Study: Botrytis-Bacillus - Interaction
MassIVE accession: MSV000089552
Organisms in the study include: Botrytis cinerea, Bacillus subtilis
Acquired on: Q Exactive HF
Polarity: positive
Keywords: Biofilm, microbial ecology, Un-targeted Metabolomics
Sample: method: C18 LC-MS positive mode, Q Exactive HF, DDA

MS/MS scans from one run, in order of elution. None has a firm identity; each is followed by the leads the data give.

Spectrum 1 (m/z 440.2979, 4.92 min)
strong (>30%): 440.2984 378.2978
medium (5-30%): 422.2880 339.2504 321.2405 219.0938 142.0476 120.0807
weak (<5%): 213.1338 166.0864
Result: Best ion formula, uncertain: C22H43NNaO6+. Confidence 0.71.
Peak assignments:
  m/z 120.0807 C8H10N+
  m/z 142.0476 C4H9NNaO3+
  m/z 166.0864 C9H12NO2+
  m/z 321.2405 C18H34NaO3+
  m/z 339.2504 C18H36NaO4+
  m/z 378.2978 C21H41NNaO3+ (loss of CH2O3)
  m/z 422.2880 C22H41NNaO5+ (loss of H2O)
  m/z 440.2984 precursor

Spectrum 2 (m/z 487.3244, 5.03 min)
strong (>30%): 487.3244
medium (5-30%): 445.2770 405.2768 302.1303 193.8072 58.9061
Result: Best ion formula, uncertain: C24H48NaO8+. A better scan would help confirm this.

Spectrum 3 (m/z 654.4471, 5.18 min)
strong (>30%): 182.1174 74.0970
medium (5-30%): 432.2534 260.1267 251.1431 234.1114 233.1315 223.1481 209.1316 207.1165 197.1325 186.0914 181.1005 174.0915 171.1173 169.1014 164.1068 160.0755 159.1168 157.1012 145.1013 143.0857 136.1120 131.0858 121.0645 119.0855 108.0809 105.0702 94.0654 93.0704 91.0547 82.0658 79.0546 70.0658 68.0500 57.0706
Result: Small ions: 171.1173 C13H15+, 169.1014 C13H13+, 159.1168 C12H15+, 157.1012 C12H13+, 145.1013 C11H13+, 143.0857 C11H11+, 136.1120 C9H14N+, 131.0858 C10H11+, 119.0855 C9H11+, 108.0809 C7H10N+, 105.0702 C8H9+, 94.0654 C6H8N+, 93.0704 C7H9+, 91.0547 C7H7+, 82.0658 C5H8N+, 79.0546 C6H7+, 74.0970 C4H12N+, 70.0658 C4H8N+, 68.0500 C4H6N+. Often a marker: 70.0658 (proline immonium); isomers are possible.
